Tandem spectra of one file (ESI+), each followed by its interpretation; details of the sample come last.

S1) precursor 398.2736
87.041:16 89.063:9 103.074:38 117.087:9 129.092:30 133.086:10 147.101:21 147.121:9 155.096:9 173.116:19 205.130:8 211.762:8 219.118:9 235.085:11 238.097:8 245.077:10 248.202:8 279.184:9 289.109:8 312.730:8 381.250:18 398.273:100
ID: Ion formula probably C18H40NO8+. Retention time: 3.6 min.

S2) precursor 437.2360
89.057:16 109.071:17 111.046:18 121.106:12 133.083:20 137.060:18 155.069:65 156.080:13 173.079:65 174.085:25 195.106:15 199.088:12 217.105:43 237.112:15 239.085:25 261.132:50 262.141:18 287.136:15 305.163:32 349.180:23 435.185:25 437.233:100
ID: Low-mass fragments fit 156.080 C11H10N+. No formula scored well. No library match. Retention time: 3.7 min.

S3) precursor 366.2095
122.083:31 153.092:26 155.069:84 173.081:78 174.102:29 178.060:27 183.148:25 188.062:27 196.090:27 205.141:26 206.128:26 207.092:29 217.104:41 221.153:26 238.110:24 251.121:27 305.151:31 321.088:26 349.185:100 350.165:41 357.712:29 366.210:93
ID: Neutral losses: NH3 to 349.185. No formula scored well. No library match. Retention time: 3.5 min.

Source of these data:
Organism or sample type: Homo sapiens
Acquired on: maXis
Method: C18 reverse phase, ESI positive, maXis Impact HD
Clinical group: healthy
Material: skin swab, pinky finger
Extract: ethanol-water (1:1)
Title: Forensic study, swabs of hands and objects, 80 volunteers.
